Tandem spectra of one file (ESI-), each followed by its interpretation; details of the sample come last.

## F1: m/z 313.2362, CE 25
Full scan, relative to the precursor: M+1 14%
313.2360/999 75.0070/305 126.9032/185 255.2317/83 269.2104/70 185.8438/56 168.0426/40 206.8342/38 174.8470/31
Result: Ion formula probably C18H33O4-. This scan alone may not settle the call. Retention time: 1179 s.

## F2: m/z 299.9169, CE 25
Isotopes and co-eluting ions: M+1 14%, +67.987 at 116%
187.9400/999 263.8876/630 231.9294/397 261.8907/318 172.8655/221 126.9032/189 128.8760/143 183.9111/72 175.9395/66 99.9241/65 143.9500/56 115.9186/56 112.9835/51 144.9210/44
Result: Likely inorganic or metal-containing ion. (p = 0.80). Retention time: 1179 s.

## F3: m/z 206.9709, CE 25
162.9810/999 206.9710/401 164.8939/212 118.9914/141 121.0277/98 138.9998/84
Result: Likely inorganic or metal-containing ion. (p = 0.80). Retention time: 1179 s.

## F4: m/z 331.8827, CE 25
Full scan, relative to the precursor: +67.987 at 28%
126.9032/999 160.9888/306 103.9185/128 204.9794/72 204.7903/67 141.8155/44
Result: Likely inorganic or metal-containing ion. (p = 0.80). Retention time: 1180 s.

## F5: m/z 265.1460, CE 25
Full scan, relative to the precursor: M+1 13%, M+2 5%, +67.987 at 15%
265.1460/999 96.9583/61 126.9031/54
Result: Likely inorganic or metal-containing ion. (p = 0.80). Retention time: 1180 s.

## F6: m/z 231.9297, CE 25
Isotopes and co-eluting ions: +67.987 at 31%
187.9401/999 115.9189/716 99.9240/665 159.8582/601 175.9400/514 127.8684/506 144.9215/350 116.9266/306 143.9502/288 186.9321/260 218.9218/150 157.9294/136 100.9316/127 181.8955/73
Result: Likely inorganic or metal-containing ion. (p = 0.80). Retention time: 1180 s.

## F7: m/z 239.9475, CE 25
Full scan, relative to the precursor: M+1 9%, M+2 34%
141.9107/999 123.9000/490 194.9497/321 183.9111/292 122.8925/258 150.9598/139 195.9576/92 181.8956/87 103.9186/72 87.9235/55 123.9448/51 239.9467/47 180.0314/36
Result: Likely inorganic or metal-containing ion. (p = 0.80). Retention time: 1180 s.

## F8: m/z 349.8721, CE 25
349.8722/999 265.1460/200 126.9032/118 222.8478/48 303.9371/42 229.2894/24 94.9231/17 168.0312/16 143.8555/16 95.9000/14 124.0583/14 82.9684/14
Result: Likely inorganic or metal-containing ion. (p = 0.80). Retention time: 1180 s.

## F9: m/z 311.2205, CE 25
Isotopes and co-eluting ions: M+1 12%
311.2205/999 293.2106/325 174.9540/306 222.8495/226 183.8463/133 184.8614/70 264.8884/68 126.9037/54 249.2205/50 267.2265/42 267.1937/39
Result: Tentatively the lipid FA 18:2;O2 (C18H32O4, [M-H]-). Retention time: 1181 s.

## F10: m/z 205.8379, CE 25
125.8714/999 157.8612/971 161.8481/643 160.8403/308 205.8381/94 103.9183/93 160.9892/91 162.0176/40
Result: Likely inorganic or metal-containing ion. (p = 0.80). Retention time: 1181 s.

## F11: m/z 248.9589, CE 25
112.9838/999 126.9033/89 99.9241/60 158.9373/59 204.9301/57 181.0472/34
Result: Likely inorganic or metal-containing ion. (p = 0.65) The spectrum may be mixed. Retention time: 1181 s.

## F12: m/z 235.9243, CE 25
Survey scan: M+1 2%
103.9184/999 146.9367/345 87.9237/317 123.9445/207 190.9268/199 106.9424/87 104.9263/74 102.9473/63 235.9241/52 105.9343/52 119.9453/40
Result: Likely inorganic or metal-containing ion. (p = 0.80). Retention time: 1181 s.

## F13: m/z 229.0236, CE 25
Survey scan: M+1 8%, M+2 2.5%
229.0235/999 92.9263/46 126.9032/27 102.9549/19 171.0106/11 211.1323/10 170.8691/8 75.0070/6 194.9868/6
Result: Likely inorganic or metal-containing ion. (p = 0.80). Retention time: 1181 s.

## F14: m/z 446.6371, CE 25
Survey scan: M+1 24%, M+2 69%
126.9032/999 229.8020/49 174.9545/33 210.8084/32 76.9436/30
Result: Likely inorganic or metal-containing ion. (p = 0.65). Retention time: 1181 s.

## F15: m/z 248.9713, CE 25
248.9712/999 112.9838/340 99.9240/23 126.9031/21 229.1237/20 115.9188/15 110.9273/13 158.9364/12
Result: Likely inorganic or metal-containing ion. (p = 0.80). Retention time: 1183 s.

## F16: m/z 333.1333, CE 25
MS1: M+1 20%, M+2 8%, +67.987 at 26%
265.1459/999(C12H25O4S- (loss of CHNaO2)) 265.1128/31
Result: Ion formula probably C13H26NaO6S-. This ion alone may not settle the call. (p = 0.73). Retention time: 1183 s.

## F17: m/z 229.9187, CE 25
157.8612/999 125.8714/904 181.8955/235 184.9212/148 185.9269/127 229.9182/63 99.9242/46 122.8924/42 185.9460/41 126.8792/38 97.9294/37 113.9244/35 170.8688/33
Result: Likely inorganic or metal-containing ion. (p = 0.80). Retention time: 1183 s.

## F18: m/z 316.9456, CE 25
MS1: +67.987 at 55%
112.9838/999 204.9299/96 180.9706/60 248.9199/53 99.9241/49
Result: Likely inorganic or metal-containing ion. (p = 0.65). Retention time: 1183 s.

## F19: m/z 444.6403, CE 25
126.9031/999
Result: Likely inorganic or metal-containing ion. (p = 0.65). Retention time: 1184 s.

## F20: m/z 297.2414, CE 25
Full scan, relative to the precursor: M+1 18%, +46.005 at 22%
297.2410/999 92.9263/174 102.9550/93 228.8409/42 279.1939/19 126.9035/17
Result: Ion formula probably C18H33O3-. This scan alone may not settle the call. Retention time: 1184 s.

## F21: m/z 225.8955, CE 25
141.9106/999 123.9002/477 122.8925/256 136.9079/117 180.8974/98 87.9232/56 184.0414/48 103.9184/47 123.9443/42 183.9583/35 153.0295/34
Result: Likely inorganic or metal-containing ion. (p = 0.80). Retention time: 1184 s.

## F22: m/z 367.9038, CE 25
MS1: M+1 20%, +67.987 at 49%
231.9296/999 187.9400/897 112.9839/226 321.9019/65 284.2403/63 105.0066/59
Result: Likely inorganic or metal-containing ion. (p = 0.80). Retention time: 1185 s.

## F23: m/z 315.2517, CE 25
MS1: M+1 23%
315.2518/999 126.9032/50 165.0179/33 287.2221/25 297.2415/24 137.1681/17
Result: Ion formula probably C18H35O4-. This scan alone may not settle the call. Retention time: 1185 s.

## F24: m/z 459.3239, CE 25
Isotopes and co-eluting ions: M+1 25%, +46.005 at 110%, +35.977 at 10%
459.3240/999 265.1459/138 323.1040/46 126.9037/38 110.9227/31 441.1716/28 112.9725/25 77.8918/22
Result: Ion formula probably C32H43O2-. This ion alone may not settle the call. Retention time: 1185 s.

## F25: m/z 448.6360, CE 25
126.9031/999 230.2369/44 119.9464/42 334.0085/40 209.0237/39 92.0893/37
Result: Likely inorganic or metal-containing ion. (p = 0.65). Retention time: 1186 s.

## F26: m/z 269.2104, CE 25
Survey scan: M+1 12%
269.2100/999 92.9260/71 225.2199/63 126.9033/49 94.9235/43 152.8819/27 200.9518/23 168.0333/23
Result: Ion formula probably C16H29O3-. Retention time: 1186 s.

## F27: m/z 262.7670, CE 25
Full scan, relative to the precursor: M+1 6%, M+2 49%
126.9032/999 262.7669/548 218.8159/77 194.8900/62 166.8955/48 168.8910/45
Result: Likely inorganic or metal-containing ion. (p = 0.80). Retention time: 1186 s.

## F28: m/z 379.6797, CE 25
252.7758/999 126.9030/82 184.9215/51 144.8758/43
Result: Likely inorganic or metal-containing ion. (p = 0.65). Retention time: 1186 s.

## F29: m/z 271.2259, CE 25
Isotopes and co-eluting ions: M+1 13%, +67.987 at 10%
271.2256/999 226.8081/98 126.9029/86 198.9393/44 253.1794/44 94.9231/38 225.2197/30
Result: Composition C16H31O3-; not identified further. This scan alone may not settle the call. Retention time: 1186 s.

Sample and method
Source: Mus musculus
Mass spectrometer: Thermo Q Exactive Plus Orbitrap
Material: liver
Method: negative mode, reversed phase C18
Time: 16 weeks
Treatment: normal diet
Genotype: wild type
Sample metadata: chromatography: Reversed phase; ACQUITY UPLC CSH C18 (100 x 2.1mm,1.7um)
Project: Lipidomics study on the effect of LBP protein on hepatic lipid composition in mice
